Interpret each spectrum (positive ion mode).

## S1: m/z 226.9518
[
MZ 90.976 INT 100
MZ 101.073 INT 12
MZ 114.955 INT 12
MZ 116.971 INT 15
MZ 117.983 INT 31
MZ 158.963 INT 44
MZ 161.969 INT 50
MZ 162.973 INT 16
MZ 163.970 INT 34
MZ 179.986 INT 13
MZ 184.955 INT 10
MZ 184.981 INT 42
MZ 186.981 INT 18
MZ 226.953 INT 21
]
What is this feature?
Likely inorganic or metal-containing ion. RT 13.4 min.

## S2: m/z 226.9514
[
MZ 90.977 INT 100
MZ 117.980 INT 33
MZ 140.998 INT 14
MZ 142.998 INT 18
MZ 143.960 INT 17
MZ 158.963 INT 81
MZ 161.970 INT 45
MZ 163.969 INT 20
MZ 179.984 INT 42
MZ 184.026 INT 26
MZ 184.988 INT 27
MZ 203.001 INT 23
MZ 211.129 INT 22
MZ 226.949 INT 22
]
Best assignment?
Likely inorganic or metal-containing ion. This scan alone may not settle the call. RT 13.5 min.

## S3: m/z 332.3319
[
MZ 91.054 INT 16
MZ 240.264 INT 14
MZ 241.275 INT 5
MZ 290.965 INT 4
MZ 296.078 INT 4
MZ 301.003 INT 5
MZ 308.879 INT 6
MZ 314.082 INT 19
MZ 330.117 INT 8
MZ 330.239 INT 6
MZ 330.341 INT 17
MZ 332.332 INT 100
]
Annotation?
Ion formula probably C23H42N+. RT 13.5 min.

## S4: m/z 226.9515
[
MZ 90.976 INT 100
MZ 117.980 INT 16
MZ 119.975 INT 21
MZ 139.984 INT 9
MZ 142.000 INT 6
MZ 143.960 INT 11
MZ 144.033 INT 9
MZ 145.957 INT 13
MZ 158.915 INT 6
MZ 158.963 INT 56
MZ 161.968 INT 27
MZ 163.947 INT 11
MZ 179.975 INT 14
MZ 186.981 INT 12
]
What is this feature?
Likely inorganic or metal-containing ion. This scan alone may not settle the call. RT 13.5 min.

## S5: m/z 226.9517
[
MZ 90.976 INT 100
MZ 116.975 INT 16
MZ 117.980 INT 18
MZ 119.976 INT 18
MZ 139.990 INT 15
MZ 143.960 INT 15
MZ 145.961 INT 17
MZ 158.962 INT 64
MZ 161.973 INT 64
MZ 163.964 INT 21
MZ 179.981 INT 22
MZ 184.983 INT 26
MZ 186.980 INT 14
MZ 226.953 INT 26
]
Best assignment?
Likely inorganic or metal-containing ion. RT 13.6 min.

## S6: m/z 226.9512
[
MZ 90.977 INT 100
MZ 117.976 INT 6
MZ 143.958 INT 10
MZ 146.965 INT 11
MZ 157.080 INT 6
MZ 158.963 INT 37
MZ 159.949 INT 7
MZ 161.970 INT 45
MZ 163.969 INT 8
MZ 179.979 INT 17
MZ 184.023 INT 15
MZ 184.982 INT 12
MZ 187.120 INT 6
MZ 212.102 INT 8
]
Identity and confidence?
Likely inorganic or metal-containing ion. RT 13.6 min.

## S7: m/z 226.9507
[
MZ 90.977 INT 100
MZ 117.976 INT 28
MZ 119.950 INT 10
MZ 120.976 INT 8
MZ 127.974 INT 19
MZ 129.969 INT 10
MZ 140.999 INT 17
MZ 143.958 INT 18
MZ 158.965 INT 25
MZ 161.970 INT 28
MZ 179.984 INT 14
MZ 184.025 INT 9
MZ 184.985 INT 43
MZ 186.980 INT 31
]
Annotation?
Likely inorganic or metal-containing ion. This scan alone may not settle the call. RT 13.6 min.

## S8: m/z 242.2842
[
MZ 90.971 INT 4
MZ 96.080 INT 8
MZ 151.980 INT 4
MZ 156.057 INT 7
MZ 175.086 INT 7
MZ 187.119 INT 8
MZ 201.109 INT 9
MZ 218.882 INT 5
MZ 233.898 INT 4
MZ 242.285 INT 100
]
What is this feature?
Ion formula probably C16H36N+. RT 13.6 min.

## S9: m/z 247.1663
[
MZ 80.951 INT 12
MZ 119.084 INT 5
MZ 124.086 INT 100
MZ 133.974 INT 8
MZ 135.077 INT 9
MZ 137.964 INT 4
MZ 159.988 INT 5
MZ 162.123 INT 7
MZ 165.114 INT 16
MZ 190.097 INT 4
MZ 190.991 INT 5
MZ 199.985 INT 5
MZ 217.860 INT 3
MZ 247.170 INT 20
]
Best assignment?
Ion formula probably C12H19N6+. This scan alone may not settle the call. RT 13.6 min.

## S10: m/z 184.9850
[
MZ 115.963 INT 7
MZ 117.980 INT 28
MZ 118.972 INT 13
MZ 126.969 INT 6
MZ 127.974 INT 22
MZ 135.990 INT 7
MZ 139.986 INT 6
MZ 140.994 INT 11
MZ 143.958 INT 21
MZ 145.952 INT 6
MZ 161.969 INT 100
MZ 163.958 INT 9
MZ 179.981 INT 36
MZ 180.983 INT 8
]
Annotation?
Likely inorganic or metal-containing ion. RT 13.8 min.

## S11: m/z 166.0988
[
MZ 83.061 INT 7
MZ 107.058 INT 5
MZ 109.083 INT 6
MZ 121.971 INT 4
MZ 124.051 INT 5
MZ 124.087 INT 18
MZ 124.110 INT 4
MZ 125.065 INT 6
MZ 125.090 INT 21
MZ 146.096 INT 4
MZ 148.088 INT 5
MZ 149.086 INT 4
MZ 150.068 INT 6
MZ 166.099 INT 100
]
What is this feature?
Losses from the precursor: H2O to 148.088, C2H2O to 124.087, C3H6 to 124.051. Fragments with one fitting formula: 83.061 C4H7N2+. RT 13.8 min.

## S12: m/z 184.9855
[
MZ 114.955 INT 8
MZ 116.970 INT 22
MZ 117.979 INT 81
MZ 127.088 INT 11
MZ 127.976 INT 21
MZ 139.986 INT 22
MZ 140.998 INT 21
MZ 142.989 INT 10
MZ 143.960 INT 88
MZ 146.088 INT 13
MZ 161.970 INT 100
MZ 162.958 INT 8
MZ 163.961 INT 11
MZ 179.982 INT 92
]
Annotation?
Likely inorganic or metal-containing ion. RT 13.9 min.

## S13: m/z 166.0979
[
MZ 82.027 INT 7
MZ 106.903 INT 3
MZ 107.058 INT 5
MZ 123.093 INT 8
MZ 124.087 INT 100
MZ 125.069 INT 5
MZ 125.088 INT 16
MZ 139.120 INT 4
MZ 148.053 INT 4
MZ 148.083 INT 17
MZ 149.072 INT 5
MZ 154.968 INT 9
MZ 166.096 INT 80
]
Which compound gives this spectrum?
Losses from the precursor: C2H2O to 124.087. Formula candidates: C8H12N3O+ (score 0.26, explains 26%). RT 13.9 min.

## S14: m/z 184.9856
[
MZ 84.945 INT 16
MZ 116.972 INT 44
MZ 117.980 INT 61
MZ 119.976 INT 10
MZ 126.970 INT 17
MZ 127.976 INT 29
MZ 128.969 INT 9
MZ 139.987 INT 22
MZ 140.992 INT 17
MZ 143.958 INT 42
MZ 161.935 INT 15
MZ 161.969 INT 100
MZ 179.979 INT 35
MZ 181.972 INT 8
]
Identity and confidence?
Likely inorganic or metal-containing ion. RT 13.9 min.

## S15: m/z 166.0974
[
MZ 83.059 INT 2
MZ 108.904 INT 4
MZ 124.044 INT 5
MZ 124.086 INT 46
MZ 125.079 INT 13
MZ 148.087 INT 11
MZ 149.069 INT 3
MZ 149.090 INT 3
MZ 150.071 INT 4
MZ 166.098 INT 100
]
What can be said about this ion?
Losses from the precursor: H2O to 148.087, C2H2O to 124.086. C8H12N3O+; most likely C8H11N3O as [M+H]+. No structure assigned. This scan alone may not settle the call. RT 13.9 min.

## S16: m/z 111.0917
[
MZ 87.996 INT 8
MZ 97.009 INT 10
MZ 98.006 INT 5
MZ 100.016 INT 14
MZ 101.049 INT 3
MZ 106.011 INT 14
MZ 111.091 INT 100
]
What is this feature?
Ion formula probably C6H11N2+. RT 13.9 min.

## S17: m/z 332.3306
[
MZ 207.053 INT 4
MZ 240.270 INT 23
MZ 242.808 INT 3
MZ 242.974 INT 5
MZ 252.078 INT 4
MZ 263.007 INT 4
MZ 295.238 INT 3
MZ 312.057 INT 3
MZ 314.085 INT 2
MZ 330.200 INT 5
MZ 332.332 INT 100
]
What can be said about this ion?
Ion formula C23H42N+; adduct and structure open. RT 13.9 min.

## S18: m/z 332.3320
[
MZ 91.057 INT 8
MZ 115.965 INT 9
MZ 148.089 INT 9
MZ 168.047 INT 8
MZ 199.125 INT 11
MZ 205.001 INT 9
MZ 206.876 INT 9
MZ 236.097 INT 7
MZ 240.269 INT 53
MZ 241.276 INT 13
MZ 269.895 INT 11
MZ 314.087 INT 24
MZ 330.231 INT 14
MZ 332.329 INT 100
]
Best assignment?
[M]+ of C23H42N; probably Benzyl-dimethyl-tetradecylammonium, CCCCCCCCCCCCCC[N+](C)(C)Cc1ccccc1 or a near isomer. RT 14.0 min.

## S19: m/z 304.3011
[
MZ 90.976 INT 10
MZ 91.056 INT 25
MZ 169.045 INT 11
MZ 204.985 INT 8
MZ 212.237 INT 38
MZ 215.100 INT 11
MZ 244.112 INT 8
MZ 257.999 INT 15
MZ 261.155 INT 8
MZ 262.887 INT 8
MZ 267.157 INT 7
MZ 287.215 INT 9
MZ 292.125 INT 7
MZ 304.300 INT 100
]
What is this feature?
[M]+ of C21H38N; probably Benzododecinium, CCCCCCCCCCCC[N+](C)(C)Cc1ccccc1 or a near isomer. RT 14.0 min.

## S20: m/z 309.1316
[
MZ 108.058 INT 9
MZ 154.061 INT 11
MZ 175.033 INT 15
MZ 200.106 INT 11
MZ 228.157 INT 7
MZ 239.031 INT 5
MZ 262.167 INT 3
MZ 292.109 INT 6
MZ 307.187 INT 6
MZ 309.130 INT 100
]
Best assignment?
Formula candidates: C15H18N4NaO2+ (score 0.08, explains 54%). RT 14.0 min.

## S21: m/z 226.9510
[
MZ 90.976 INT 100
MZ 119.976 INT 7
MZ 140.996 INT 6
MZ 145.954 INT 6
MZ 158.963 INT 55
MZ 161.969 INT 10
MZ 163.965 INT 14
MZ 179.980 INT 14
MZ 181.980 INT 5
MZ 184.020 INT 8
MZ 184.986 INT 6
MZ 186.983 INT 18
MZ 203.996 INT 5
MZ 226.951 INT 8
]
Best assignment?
Likely inorganic or metal-containing ion. RT 14.1 min.

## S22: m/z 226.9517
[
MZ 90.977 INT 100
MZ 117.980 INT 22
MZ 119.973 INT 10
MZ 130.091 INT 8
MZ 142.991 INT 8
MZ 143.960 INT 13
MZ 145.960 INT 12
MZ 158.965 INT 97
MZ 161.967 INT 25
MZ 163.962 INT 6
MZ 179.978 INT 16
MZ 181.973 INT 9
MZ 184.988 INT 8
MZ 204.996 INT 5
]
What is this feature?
Likely inorganic or metal-containing ion. RT 14.1 min.

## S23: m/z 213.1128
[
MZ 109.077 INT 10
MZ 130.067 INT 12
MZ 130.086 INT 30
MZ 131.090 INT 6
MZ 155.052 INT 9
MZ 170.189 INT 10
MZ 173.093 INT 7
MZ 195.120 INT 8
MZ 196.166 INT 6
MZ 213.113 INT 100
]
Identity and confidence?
Unassigned. RT 14.1 min.

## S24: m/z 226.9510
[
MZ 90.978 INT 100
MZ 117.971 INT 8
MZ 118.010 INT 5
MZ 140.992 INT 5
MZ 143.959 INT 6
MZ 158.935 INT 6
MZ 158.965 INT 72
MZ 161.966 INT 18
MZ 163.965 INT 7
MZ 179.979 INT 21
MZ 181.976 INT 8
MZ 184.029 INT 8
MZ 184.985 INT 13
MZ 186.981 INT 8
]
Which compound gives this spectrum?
Likely inorganic or metal-containing ion. RT 14.1 min.

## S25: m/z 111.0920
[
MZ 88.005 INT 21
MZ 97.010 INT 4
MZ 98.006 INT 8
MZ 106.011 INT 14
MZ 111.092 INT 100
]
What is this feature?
Ion formula probably C6H11N2+. This scan alone may not settle the call. RT 14.1 min.

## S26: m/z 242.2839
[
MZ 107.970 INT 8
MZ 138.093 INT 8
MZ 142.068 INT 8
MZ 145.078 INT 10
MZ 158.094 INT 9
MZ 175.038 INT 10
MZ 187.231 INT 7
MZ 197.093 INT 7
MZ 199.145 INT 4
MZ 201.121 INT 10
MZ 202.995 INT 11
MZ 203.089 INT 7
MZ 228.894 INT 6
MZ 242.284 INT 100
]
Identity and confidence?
Ion formula C16H36N+; adduct and structure open. RT 14.2 min.

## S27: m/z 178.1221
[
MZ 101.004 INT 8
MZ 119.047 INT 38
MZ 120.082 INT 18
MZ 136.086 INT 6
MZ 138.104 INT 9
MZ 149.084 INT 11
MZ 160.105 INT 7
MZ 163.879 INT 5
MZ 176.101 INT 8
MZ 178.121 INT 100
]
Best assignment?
Ion formula probably C11H16NO+. This scan alone may not settle the call. RT 14.2 min.

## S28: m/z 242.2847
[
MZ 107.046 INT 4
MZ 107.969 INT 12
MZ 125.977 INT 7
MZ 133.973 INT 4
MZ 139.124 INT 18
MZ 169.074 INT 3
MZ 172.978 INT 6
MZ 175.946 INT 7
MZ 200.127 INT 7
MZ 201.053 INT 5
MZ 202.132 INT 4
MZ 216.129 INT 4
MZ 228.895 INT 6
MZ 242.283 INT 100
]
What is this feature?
Ion formula probably C16H36N+. This scan alone may not settle the call. RT 14.2 min.

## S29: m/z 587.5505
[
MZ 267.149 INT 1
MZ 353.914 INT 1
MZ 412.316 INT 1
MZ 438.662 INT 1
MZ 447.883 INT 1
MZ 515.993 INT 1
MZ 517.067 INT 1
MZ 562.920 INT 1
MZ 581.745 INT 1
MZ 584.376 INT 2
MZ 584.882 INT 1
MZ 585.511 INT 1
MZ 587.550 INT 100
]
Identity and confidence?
Ion formula probably C36H72N2NaO2+. Another ion of the same compound would help confirm this. RT 14.2 min.

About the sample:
Sample origin: Mus musculus
Acquired on: Bruker impact HD (Q-TOF)
Study design: Untargeted metabolomics of maternal and fetal samples from mice at embryonic day 15.5 in a maternal immune stimulation (MIA) pregnancy model.
Time: embryonic day 15.5
Data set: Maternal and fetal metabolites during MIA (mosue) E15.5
